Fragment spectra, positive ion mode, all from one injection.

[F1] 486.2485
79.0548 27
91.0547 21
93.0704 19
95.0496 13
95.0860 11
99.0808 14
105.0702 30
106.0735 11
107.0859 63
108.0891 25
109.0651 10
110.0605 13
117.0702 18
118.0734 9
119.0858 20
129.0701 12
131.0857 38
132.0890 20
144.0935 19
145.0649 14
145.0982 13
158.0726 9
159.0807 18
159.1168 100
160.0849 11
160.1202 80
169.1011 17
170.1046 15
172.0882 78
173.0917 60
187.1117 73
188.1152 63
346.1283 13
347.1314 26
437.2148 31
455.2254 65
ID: Ion formula probably C27H36NO7+. Observed at 9.2 min.
Peaks: 346.1283: C18H20NO6+; 187.1117: C13H15O+; 172.0882: C12H12O+•; 169.1011: C13H13+; 159.1168: C12H15+; 159.0807: C11H11O+; 145.0649: C10H9O+; 144.0935: C11H12+•; 131.0857: C10H11+; 129.0701: C10H9+; 119.0858: C9H11+; 117.0702: C9H9+; 110.0605: C6H8NO+; 109.0651: C7H9O+; 107.0859: C8H11+; 105.0702: C8H9+; 99.0808: C6H11O+; 95.0860: C7H11+; 95.0496: C6H7O+; 93.0704: C7H9+; 91.0547: C7H7+; 79.0548: C6H7+

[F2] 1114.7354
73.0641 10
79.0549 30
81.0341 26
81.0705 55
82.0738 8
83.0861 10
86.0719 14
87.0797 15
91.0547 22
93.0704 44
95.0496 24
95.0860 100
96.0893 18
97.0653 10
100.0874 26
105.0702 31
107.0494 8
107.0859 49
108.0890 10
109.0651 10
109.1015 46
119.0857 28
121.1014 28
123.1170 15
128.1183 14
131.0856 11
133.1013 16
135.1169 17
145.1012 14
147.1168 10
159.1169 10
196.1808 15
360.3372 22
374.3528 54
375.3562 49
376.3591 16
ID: Ion formula probably C58H104N3O17+. Observed at 9.2 min.
Peaks: 374.3528: C24H44N3+; 360.3372: C23H42N3+; 196.1808: C11H22N3+; 159.1169: C12H15+; 147.1168: C11H15+; 145.1012: C11H13+; 135.1169: C10H15+; 133.1013: C10H13+; 131.0856: C10H11+; 128.1183: C6H14N3+; 123.1170: C9H15+; 121.1014: C9H13+; 119.0857: C9H11+; 109.1015: C8H13+; 109.0651: C7H9O+; 107.0859: C8H11+; 107.0494: C7H7O+; 105.0702: C8H9+; 100.0874: C4H10N3+; 97.0653: C6H9O+; 95.0860: C7H11+; 95.0496: C6H7O+; 93.0704: C7H9+; 91.0547: C7H7+; 86.0719: C3H8N3+; 83.0861: C6H11+; 81.0705: C6H9+; 81.0341: C5H5O+; 79.0549: C6H7+; 73.0641: C4H9O+

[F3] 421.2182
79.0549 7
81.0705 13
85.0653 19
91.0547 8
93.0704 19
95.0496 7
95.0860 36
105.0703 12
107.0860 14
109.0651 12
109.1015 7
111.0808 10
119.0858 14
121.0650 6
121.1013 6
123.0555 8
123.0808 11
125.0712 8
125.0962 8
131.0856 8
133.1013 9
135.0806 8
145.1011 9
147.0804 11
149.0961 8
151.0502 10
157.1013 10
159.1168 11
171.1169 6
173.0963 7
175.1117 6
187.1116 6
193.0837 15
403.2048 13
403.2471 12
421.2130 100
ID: Ranked ion formulas (unconfirmed): C18H33N2O9+ (score 0.74, explains 85%). If right, neutral C18H32N2O9, [M+H]+. Assuming C18H33N2O9+: fragment formulas: 187.1116 C13H15O+, 175.1117 C12H15O+, 173.0963 C12H13O+, 171.1169 C13H15+, 159.1168 C12H15+, 157.1013 C12H13+, 151.0502 C7H7N2O2+, 149.0961 C10H13O+, 147.0804 C10H11O+, 145.1011 C11H13+, 135.0806 C9H11O+, 133.1013 C10H13+, 131.0856 C10H11+, 125.0962 C8H13O+, 125.0712 C6H9N2O+, 123.0808 C8H11O+, 123.0555 C6H7N2O+, 121.1013 C9H13+, 121.0650 C8H9O+, 119.0858 C9H11+, 111.0808 C7H11O+, 109.1015 C8H13+, 109.0651 C7H9O+, 107.0860 C8H11+, 105.0703 C8H9+, 95.0860 C7H11+, 95.0496 C6H7O+, 93.0704 C7H9+, 91.0547 C7H7+, 85.0653 C5H9O+, 81.0705 C6H9+, 79.0549 C6H7+. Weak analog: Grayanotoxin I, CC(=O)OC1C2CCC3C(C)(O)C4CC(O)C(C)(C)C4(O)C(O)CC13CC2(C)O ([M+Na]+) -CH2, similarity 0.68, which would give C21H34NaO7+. Observed at 9.3 min.

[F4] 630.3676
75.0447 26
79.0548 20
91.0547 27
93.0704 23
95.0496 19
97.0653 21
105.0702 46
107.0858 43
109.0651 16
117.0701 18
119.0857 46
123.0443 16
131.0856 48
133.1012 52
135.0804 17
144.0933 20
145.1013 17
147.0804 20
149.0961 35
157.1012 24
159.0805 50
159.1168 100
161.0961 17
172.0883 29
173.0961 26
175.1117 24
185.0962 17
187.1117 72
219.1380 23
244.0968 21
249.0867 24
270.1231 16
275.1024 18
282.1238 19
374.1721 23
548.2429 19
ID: Low-mass fragments fit 173.0961 C12H13O+, 161.0961 C11H13O+, 159.1168 C12H15+, 157.1012 C12H13+, 149.0961 C10H13O+, 147.0804 C10H11O+, 145.1013 C11H13+, 135.0804 C9H11O+, 133.1012 C10H13+, 131.0856 C10H11+, 123.0443 C7H7O2+, 119.0857 C9H11+, 117.0701 C9H9+, 109.0651 C7H9O+, 107.0858 C8H11+, 105.0702 C8H9+, 97.0653 C6H9O+, 95.0496 C6H7O+, 93.0704 C7H9+, 91.0547 C7H7+, 79.0548 C6H7+. Commonly read as 91.0547 (benzyl or tropylium), though other structures fit. Observed at 9.4 min.

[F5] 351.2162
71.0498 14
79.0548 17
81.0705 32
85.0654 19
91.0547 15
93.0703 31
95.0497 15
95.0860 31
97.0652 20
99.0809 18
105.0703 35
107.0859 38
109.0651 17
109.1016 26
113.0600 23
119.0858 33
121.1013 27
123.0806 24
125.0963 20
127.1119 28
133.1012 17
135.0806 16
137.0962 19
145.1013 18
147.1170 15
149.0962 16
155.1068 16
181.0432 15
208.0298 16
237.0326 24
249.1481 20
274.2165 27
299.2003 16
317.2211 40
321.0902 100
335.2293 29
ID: Ion C20H31O5+, likely [M+H]+ of C20H30O5; structure open. Observed at 9.1 min.
Peaks: 249.1481: C15H21O3+; 155.1068: C9H15O2+; 149.0962: C10H13O+; 147.1170: C11H15+; 145.1013: C11H13+; 137.0962: C9H13O+; 135.0806: C9H11O+; 133.1012: C10H13+; 127.1119: C8H15O+; 125.0963: C8H13O+; 123.0806: C8H11O+; 121.1013: C9H13+; 119.0858: C9H11+; 113.0600: C6H9O2+; 109.1016: C8H13+; 109.0651: C7H9O+; 107.0859: C8H11+; 105.0703: C8H9+; 99.0809: C6H11O+; 97.0652: C6H9O+; 95.0860: C7H11+; 95.0497: C6H7O+; 93.0703: C7H9+; 91.0547: C7H7+; 85.0654: C5H9O+; 81.0705: C6H9+; 79.0548: C6H7+; 71.0498: C4H7O+

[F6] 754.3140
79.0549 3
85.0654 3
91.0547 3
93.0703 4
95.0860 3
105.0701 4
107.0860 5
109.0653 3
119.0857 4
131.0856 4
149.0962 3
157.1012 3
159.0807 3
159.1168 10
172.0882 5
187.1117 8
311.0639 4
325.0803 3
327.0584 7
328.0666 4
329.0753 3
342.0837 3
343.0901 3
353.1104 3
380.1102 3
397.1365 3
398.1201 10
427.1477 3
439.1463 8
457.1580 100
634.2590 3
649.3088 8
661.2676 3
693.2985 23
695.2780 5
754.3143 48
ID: Low-mass fragments fit 159.1168 C12H15+, 107.0860 C8H11+. Observed at 9.3 min.

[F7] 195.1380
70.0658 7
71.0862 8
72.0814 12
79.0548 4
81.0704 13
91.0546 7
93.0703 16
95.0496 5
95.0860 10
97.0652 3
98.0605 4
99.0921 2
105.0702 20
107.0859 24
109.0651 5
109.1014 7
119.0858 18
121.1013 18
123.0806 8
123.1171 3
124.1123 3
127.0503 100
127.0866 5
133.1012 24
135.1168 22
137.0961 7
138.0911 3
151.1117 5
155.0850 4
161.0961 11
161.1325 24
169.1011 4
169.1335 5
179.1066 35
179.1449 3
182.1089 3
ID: Ion C12H19O2+, likely [M+H]+ of C12H18O2; structure open. Observed at 9.1 min.
Peaks: 179.1066: C11H15O2+ (CH4 lost); 161.0961: C11H13O+ (CH6O lost); 151.1117: C10H15O+ (C2H4O lost); 137.0961: C9H13O+ (C3H6O lost); 135.1168: C10H15+ (C2H4O2 lost); 133.1012: C10H13+ (C2H6O2 lost); 123.0806: C8H11O+ (C4H8O lost); 121.1013: C9H13+ (C3H6O2 lost); 119.0858: C9H11+ (C3H8O2 lost); 109.1014: C8H13+ (C4H6O2 lost); 109.0651: C7H9O+ (C5H10O lost); 107.0859: C8H11+ (C4H8O2 lost); 105.0702: C8H9+ (C4H10O2 lost); 95.0860: C7H11+; 95.0496: C6H7O+; 93.0703: C7H9+; 91.0546: C7H7+; 81.0704: C6H9+; 79.0548: C6H7+; 71.0862: C5H11+
Structure candidates for C12H18O2 [M+H]+, most likely first: C=C(C)C1CC=C(C)C(OC(C)=O)C1 (0.39); none of these (0.61)

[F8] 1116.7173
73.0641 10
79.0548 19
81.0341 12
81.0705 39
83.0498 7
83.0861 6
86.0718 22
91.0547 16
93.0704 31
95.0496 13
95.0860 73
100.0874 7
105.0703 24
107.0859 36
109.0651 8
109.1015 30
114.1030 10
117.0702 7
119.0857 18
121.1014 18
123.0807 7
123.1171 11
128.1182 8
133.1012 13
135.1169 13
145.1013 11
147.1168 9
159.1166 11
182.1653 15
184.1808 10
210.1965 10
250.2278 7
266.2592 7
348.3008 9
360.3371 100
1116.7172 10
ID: Tentatively CC(=CCCCCCNC(=N)N)CC(C)C1OC(=O)C(C)C(O)C=CC(C)C(O)CC(O)C(C)C(O)CCC(C)C(O)CC2(O)OC(CC(OC(=O)CC(=O)O)CC(O)CC(O)C(C)C(O)C(C)=CCCC1C)CC(O)C2O or a related isomer (C57H101N3O18, [M+H]+). Observed at 9.2 min.
Peaks: 1116.7172: C57H102N3O18+ precursor; 360.3371: C23H42N3+; 348.3008: C21H38N3O+; 266.2592: C16H32N3+; 250.2278: C15H28N3+; 210.1965: C12H24N3+; 184.1808: C10H22N3+; 182.1653: C10H20N3+; 159.1166: C12H15+; 147.1168: C11H15+; 145.1013: C11H13+; 135.1169: C10H15+; 133.1012: C10H13+; 128.1182: C6H14N3+; 123.1171: C9H15+; 123.0807: C8H11O+; 121.1014: C9H13+; 119.0857: C9H11+; 117.0702: C9H9+; 114.1030: C5H12N3+; 109.1015: C8H13+; 109.0651: C7H9O+; 107.0859: C8H11+; 105.0703: C8H9+; 100.0874: C4H10N3+; 95.0860: C7H11+; 95.0496: C6H7O+; 93.0704: C7H9+; 91.0547: C7H7+; 86.0718: C3H8N3+; 83.0861: C6H11+; 83.0498: C5H7O+; 81.0705: C6H9+; 81.0341: C5H5O+; 79.0548: C6H7+; 73.0641: C4H9O+
Structure candidates for C57H101N3O18 [M+H]+, most likely first: CC(=CCCCCCNC(=N)N)CC(C)C1OC(=O)C(C)C(O)C=CC(C)C(O)CC(O)C(C)C(O)CCC(C)C(O)CC2(O)OC(CC(OC(=O)CC(=O)O)CC(O)CC(O)C(C)C(O)C(C)=CCCC1C)CC(O)C2O (0.07); Guanidylfungin B, CC(=CCCCCCNC(=N)N)CC(C)C1OC(=O)C(C)C(OC(=O)CC(=O)O)C=CC(C)C(O)CC(O)C(C)C(O)CCC(C)C(O)CC2(O)OC(CC(O)CC(O)CC(O)C(C)C(O)C(C)=CCCC1C)CC(O)C2O (0.05); none of these (0.88)

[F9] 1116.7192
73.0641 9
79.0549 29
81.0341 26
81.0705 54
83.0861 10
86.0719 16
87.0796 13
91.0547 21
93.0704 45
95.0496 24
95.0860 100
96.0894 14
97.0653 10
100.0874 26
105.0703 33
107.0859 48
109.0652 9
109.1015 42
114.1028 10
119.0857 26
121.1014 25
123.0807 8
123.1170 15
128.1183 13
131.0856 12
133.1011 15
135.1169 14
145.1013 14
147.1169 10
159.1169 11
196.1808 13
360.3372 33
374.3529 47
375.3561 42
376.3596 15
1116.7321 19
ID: Tentatively CC(=CCCCCCNC(=N)N)CC(C)C1OC(=O)C(C)C(O)C=CC(C)C(O)CC(O)C(C)C(O)CCC(C)C(O)CC2(O)OC(CC(OC(=O)CC(=O)O)CC(O)CC(O)C(C)C(O)C(C)=CCCC1C)CC(O)C2O or a related isomer (C57H101N3O18, [M+H]+). Observed at 9.2 min.
Peaks: 374.3529: C24H44N3+; 360.3372: C23H42N3+; 196.1808: C11H22N3+; 159.1169: C12H15+; 147.1169: C11H15+; 145.1013: C11H13+; 135.1169: C10H15+; 133.1011: C10H13+; 131.0856: C10H11+; 128.1183: C6H14N3+; 123.1170: C9H15+; 123.0807: C8H11O+; 121.1014: C9H13+; 119.0857: C9H11+; 114.1028: C5H12N3+; 109.1015: C8H13+; 109.0652: C7H9O+; 107.0859: C8H11+; 105.0703: C8H9+; 100.0874: C4H10N3+; 97.0653: C6H9O+; 95.0860: C7H11+; 95.0496: C6H7O+; 93.0704: C7H9+; 91.0547: C7H7+; 86.0719: C3H8N3+; 83.0861: C6H11+; 81.0705: C6H9+; 81.0341: C5H5O+; 79.0549: C6H7+; 73.0641: C4H9O+
Structure candidates for C57H101N3O18 [M+H]+, most likely first: CC(=CCCCCCNC(=N)N)CC(C)C1OC(=O)C(C)C(O)C=CC(C)C(O)CC(O)C(C)C(O)CCC(C)C(O)CC2(O)OC(CC(OC(=O)CC(=O)O)CC(O)CC(O)C(C)C(O)C(C)=CCCC1C)CC(O)C2O (0.07); Guanidylfungin B, CC(=CCCCCCNC(=N)N)CC(C)C1OC(=O)C(C)C(OC(=O)CC(=O)O)C=CC(C)C(O)CC(O)C(C)C(O)CCC(C)C(O)CC2(O)OC(CC(O)CC(O)CC(O)C(C)C(O)C(C)=CCCC1C)CC(O)C2O (0.05); none of these (0.88)

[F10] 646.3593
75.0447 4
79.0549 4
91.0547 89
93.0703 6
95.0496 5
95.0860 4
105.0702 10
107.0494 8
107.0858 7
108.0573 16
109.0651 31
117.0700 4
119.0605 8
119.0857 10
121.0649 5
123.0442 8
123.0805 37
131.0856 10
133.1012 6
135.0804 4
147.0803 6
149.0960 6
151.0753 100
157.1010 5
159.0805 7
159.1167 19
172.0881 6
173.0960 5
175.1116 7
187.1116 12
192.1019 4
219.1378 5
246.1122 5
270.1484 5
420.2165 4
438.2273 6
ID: Ion formula probably C35H52NO10+. Observed at 9.3 min.
Peaks: 438.2273: C26H32NO5+; 270.1484: C17H20NO2+; 246.1122: C14H16NO3+; 219.1378: C14H19O2+; 187.1116: C13H15O+; 175.1116: C12H15O+; 173.0960: C12H13O+; 159.1167: C12H15+; 159.0805: C11H11O+; 157.1010: C12H13+; 151.0753: C9H11O2+; 149.0960: C10H13O+; 147.0803: C10H11O+; 135.0804: C9H11O+; 133.1012: C10H13+; 131.0856: C10H11+; 123.0805: C8H11O+; 123.0442: C7H7O2+; 121.0649: C8H9O+; 119.0857: C9H11+; 117.0700: C9H9+; 109.0651: C7H9O+; 108.0573: C7H8O+•; 107.0858: C8H11+; 107.0494: C7H7O+; 105.0702: C8H9+; 95.0860: C7H11+; 95.0496: C6H7O+; 93.0703: C7H9+; 91.0547: C7H7+; 75.0447: C3H7O2+

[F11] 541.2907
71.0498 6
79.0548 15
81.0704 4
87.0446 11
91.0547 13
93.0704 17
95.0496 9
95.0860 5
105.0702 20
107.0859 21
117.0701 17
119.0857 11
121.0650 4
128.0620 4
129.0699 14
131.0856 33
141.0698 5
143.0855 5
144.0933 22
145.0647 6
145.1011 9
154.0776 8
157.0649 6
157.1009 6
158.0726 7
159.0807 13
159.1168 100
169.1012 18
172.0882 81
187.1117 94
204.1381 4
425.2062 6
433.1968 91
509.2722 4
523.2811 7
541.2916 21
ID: Ion C30H41N2O7+, likely [M+H]+ of C30H40N2O7; structure open. Observed at 9.2 min.
Peaks: 541.2916: C30H41N2O7+ precursor; 523.2811: C30H39N2O6+ (H2O lost); 433.1968: C22H29N2O7+; 204.1381: C13H18NO+; 187.1117: C13H15O+; 172.0882: C12H12O+•; 169.1012: C13H13+; 159.1168: C12H15+; 159.0807: C11H11O+; 157.1009: C12H13+; 157.0649: C11H9O+; 145.1011: C11H13+; 145.0647: C10H9O+; 144.0933: C11H12+•; 143.0855: C11H11+; 141.0698: C11H9+; 131.0856: C10H11+; 129.0699: C10H9+; 119.0857: C9H11+; 117.0701: C9H9+; 107.0859: C8H11+; 105.0702: C8H9+; 95.0860: C7H11+; 95.0496: C6H7O+; 93.0704: C7H9+; 91.0547: C7H7+; 87.0446: C4H7O2+; 79.0548: C6H7+; 71.0498: C4H7O+
Structure candidates, most likely first: COC1C=CC=C(C)C(=O)NC2=CC(=O)C(N3CCC3)=C(CC(C)CC(OC)C(O)C(C)C=C(C)C1=O)C2=O as [M+H]+ (0.09); Macbecin, COC1CC(C)C(OC)C2=CC(=O)C=C(N=C(O)C(C)=CC=CC(C)C(OC(N)=O)C(C)=CC(C)C1OC)C2=O as [M+H-H2O]+ (0.04); none of these (0.87)

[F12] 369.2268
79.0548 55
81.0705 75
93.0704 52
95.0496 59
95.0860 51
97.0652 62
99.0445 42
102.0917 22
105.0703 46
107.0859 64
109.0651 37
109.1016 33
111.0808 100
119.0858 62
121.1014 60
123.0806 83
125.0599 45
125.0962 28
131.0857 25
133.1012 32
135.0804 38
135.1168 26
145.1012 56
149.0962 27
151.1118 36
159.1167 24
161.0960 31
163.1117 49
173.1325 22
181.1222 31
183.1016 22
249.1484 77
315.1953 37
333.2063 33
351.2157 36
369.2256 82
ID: Losses from the precursor: H2O to 351.2157, 2 H2O to 333.2063, 3 H2O to 315.1953. Low-mass fragments fit 173.1325 C13H17+, 163.1117 C11H15O+, 161.0960 C11H13O+, 159.1167 C12H15+, 151.1118 C10H15O+, 149.0962 C10H13O+, 145.1012 C11H13+, 135.1168 C10H15+, 135.0804 C9H11O+, 133.1012 C10H13+, 131.0857 C10H11+, 125.0962 C8H13O+, 125.0599 C7H9O2+, 123.0806 C8H11O+, 121.1014 C9H13+, 119.0858 C9H11+, 111.0808 C7H11O+, 109.1016 C8H13+, 109.0651 C7H9O+, 107.0859 C8H11+, 105.0703 C8H9+, 102.0917 C5H12NO+, 99.0445 C5H7O2+, 97.0652 C6H9O+, 95.0860 C7H11+, 95.0496 C6H7O+, 93.0704 C7H9+, 81.0705 C6H9+, 79.0548 C6H7+. Observed at 9.1 min.

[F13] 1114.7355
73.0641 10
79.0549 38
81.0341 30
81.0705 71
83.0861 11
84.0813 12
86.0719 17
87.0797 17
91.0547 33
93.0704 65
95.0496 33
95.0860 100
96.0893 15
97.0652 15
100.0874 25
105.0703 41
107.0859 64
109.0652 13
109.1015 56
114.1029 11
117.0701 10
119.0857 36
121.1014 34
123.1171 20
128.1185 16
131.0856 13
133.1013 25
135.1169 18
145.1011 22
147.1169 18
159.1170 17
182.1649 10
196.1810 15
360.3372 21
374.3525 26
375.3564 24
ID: Ion formula probably C58H104N3O17+. Observed at 9.3 min.
Peaks: 374.3525: C24H44N3+; 360.3372: C23H42N3+; 196.1810: C11H22N3+; 182.1649: C10H20N3+; 159.1170: C12H15+; 147.1169: C11H15+; 145.1011: C11H13+; 135.1169: C10H15+; 133.1013: C10H13+; 131.0856: C10H11+; 128.1185: C6H14N3+; 123.1171: C9H15+; 121.1014: C9H13+; 119.0857: C9H11+; 117.0701: C9H9+; 114.1029: C5H12N3+; 109.1015: C8H13+; 109.0652: C7H9O+; 107.0859: C8H11+; 105.0703: C8H9+; 100.0874: C4H10N3+; 97.0652: C6H9O+; 95.0860: C7H11+; 95.0496: C6H7O+; 93.0704: C7H9+; 91.0547: C7H7+; 86.0719: C3H8N3+; 84.0813: C5H10N+; 83.0861: C6H11+; 81.0705: C6H9+; 81.0341: C5H5O+; 79.0549: C6H7+; 73.0641: C4H9O+

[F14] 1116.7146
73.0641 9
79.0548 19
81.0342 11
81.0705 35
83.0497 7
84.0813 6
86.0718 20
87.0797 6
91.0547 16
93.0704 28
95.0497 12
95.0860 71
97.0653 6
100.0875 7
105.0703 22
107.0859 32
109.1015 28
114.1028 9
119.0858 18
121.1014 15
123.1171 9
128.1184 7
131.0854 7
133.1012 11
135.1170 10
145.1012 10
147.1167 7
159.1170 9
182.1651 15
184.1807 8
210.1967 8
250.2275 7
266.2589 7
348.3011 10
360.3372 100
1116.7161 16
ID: Tentatively CC(=CCCCCCNC(=N)N)CC(C)C1OC(=O)C(C)C(O)C=CC(C)C(O)CC(O)C(C)C(O)CCC(C)C(O)CC2(O)OC(CC(OC(=O)CC(=O)O)CC(O)CC(O)C(C)C(O)C(C)=CCCC1C)CC(O)C2O or a related isomer (C57H101N3O18, [M+H]+). Observed at 9.2 min.
Peaks: 1116.7161: C57H102N3O18+ precursor; 360.3372: C23H42N3+; 348.3011: C21H38N3O+; 266.2589: C16H32N3+; 250.2275: C15H28N3+; 210.1967: C12H24N3+; 184.1807: C10H22N3+; 182.1651: C10H20N3+; 159.1170: C12H15+; 147.1167: C11H15+; 145.1012: C11H13+; 135.1170: C10H15+; 133.1012: C10H13+; 131.0854: C10H11+; 128.1184: C6H14N3+; 123.1171: C9H15+; 121.1014: C9H13+; 119.0858: C9H11+; 114.1028: C5H12N3+; 109.1015: C8H13+; 107.0859: C8H11+; 105.0703: C8H9+; 100.0875: C4H10N3+; 97.0653: C6H9O+; 95.0860: C7H11+; 95.0497: C6H7O+; 93.0704: C7H9+; 91.0547: C7H7+; 86.0718: C3H8N3+; 84.0813: C5H10N+; 83.0497: C5H7O+; 81.0705: C6H9+; 81.0342: C5H5O+; 79.0548: C6H7+; 73.0641: C4H9O+
Structure candidates for C57H101N3O18 [M+H]+, most likely first: CC(=CCCCCCNC(=N)N)CC(C)C1OC(=O)C(C)C(O)C=CC(C)C(O)CC(O)C(C)C(O)CCC(C)C(O)CC2(O)OC(CC(OC(=O)CC(=O)O)CC(O)CC(O)C(C)C(O)C(C)=CCCC1C)CC(O)C2O (0.07); Guanidylfungin B, CC(=CCCCCCNC(=N)N)CC(C)C1OC(=O)C(C)C(OC(=O)CC(=O)O)C=CC(C)C(O)CC(O)C(C)C(O)CCC(C)C(O)CC2(O)OC(CC(O)CC(O)CC(O)C(C)C(O)C(C)=CCCC1C)CC(O)C2O (0.05); none of these (0.88)

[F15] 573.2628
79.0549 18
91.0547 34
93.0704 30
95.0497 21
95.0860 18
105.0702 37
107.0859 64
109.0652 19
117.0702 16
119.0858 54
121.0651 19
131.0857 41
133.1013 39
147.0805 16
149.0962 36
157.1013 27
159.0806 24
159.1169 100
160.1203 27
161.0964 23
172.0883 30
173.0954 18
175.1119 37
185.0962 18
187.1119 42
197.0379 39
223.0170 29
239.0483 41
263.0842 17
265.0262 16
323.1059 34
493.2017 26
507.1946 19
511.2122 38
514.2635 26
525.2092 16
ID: Low-mass fragments fit 159.1169 C12H15+, 157.1013 C12H13+, 149.0962 C10H13O+, 133.1013 C10H13+, 131.0857 C10H11+, 121.0651 C8H9O+, 119.0858 C9H11+, 117.0702 C9H9+, 109.0652 C7H9O+, 107.0859 C8H11+, 105.0702 C8H9+, 95.0860 C7H11+, 95.0497 C6H7O+, 93.0704 C7H9+, 91.0547 C7H7+. Commonly read as 91.0547 (benzyl or tropylium), though other structures fit. Ranked ion formulas (unconfirmed): C30H41N2O7S+ (score 0.40, explains 91%). Observed at 9.1 min.

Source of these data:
Organism: Streptomyces sp. 11-1-2
MS platform: Q Exactive
Study design: Streptomyces sp. 11-1-2, a potato scab pathogen, was cultured on two nutrient-rich agar media to profile its specialized metabolites, including the phytotoxins nigericin and geldanamycin. Extracts from strain cultures were compared with medium-only controls.
Time: 14 days
Genotype: wild type
Material: agar culture ethyl acetate extract
Medium: yeast extract-malt extract-starch agar
Strain: 11-1-2
Project: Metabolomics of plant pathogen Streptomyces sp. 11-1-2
Keywords: Streptomyces, Phytotoxin, Plant pathogen, metabolomics
